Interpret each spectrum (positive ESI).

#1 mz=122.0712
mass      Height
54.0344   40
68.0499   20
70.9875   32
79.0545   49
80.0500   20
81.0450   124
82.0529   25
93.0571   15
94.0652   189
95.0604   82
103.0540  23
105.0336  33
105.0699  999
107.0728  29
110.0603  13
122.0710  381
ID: C6H8N3+; most likely C6H7N3 as [M+H]+. No structure assigned. Elutes at 261 s.

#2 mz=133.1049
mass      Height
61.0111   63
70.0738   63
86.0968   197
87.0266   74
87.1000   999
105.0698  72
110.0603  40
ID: Neutral losses: CH2O2 to 87.1000. Formula: undetermined. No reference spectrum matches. Elutes at 269 s.

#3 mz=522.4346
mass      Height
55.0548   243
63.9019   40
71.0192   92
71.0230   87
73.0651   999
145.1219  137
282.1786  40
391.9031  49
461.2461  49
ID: Candidate ion formulas, none certain: C28H60NO7+, score 0.57. Assuming C28H60NO7+: peaks explained: 145.1219 C8H17O2+, 73.0651 C4H9O+, 55.0548 C4H7+. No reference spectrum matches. Elutes at 299 s.

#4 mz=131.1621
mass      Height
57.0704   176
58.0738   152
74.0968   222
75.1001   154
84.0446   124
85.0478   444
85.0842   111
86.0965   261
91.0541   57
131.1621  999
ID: Neutral losses: C4H8 to 75.1001. Formula: undetermined. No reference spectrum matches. Elutes at 299 s.

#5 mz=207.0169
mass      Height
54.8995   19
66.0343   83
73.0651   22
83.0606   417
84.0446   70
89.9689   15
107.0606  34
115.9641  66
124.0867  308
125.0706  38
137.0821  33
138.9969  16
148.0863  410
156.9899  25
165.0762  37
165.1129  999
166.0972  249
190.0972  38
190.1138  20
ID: Low-mass fragments fit 84.0446 C4H6NO+, 83.0606 C4H7N2+, 66.0343 C4H4N+. Formula: undetermined. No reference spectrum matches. Elutes at 302 s.

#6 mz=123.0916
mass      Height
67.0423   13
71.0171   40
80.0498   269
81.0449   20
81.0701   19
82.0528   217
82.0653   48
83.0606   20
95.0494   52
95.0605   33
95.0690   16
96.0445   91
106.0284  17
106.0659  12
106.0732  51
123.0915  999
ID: C7H11N2+; most likely C7H10N2 as [M+H]+. No structure assigned. Estimated probability 0.74. Elutes at 309 s.
Annotated peaks: 80.0498 = C5H6N+ (C2H5N lost) | 81.0449 = C4H5N2+ (C3H6 lost) | 81.0701 = C6H9+ (CH2N2 lost) | 82.0653 = C5H8N+ (C2H3N lost) | 83.0606 = C4H7N2+ (C3H4 lost) | 95.0605 = C5H7N2+ (C2H4 lost) | 106.0659 = C7H8N+ (NH3 lost) | 123.0915 = precursor

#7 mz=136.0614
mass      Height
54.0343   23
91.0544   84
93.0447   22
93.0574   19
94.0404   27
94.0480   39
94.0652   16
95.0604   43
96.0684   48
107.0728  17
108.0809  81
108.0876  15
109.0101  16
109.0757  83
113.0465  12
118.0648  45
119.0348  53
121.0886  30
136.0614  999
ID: Ion formula probably C5H6N5+. Elutes at 309 s.

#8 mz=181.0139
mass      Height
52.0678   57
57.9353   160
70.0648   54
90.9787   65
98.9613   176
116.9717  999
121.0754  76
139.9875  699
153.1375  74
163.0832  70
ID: Reads as inorganic or metal-containing ion. Estimated probability 0.80. Elutes at 310 s.

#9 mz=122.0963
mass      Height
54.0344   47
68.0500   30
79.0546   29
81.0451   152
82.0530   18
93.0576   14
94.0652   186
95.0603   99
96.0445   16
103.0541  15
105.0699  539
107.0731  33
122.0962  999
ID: [M+H]+ of C8H11N; a weak lead is Phenethylamine, NCCc1ccccc1 or something close to it. Class: Benzene and substituted derivatives. Estimated probability 0.59. Elutes at 311 s.
Annotated peaks: 54.0344 = C3H4N+ (C5H8 lost) | 68.0500 = C4H6N+ (C4H6 lost) | 79.0546 = C6H7+ (C2H5N lost) | 94.0652 = C6H8N+ (C2H4 lost) | 105.0699 = C8H9+ (NH3 lost) | 122.0962 = precursor
Ranked candidates for C8H11N [M+H]+: Phenethylamine, NCCc1ccccc1, p=0.21 | something else, p=0.79

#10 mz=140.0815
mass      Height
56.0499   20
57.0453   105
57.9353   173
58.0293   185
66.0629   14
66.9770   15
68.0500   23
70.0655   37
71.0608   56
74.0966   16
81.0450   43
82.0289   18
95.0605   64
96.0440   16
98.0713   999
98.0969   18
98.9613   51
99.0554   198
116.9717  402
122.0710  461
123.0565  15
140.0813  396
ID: C6H10N3O+; most likely C6H9N3O as [M+H]+. No structure assigned. Estimated probability 0.84. Elutes at 314 s.
Annotated peaks: 57.0453 = C2H5N2+ (C4H5NO lost) | 58.0293 = C2H4NO+ (C4H6N2 lost) | 71.0608 = C3H7N2+ (C3H3NO lost) | 81.0450 = C4H5N2+ (C2H5NO lost) | 95.0605 = C5H7N2+ (CH3NO lost) | 98.0713 = C4H8N3+ (C2H2O lost) | 99.0554 = C4H7N2O+ (C2H3N lost) | 122.0710 = C6H8N3+ (H2O lost) | 140.0813 = precursor

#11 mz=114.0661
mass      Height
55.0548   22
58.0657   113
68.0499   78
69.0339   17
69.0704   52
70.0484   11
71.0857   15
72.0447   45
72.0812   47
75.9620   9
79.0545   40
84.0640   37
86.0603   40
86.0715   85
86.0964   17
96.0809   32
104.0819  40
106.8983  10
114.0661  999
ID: C4H8N3O+; most likely C4H7N3O as [M+H]+. No structure assigned. Elutes at 314 s.

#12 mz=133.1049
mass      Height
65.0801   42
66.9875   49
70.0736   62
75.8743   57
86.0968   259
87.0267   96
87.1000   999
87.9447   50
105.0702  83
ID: Neutral losses: CH2O2 to 87.1000. Formula: undetermined. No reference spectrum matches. Elutes at 314 s.

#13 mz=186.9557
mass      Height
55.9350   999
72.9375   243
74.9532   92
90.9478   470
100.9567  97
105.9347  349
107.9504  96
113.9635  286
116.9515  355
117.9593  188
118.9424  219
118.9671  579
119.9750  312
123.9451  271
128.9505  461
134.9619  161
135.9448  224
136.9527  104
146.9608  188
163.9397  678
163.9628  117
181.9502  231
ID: Reads as inorganic or metal-containing ion. Estimated probability 0.80. Elutes at 386 s.

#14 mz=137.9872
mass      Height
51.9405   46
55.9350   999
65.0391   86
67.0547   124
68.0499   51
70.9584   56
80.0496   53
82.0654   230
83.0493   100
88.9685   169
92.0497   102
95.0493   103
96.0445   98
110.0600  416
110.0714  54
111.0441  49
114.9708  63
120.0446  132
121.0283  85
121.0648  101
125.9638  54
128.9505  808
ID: Reads as inorganic or metal-containing ion. This scan alone may not settle the call. Estimated probability 0.78. Elutes at 389 s.

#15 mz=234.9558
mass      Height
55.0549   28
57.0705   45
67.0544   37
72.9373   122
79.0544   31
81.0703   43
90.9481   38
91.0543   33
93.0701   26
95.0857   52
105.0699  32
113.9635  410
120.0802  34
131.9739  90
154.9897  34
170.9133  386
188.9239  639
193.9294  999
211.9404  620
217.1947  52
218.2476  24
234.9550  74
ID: Reads as inorganic or metal-containing ion. Estimated probability 0.80. Elutes at 391 s.

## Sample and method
Mass spectrometer: Q Exactive Plus
Preparation in this study: Standard at 10 uM in 100% LC-MS-grade methanol, run on a C8 column, Q Exactive Plus.
Study design: A single octadecenamide standard was run for annotating compounds in a related mouse microbiome and diet dataset. There is no experimental comparison.
Extract: 100% LC-MS-grade methanol
Dose: 10 uM
Method: C8 column, Q Exactive Plus
Run type: standard
Material: octadecenamide
Project: Wildling Project Octadecenamide Standard
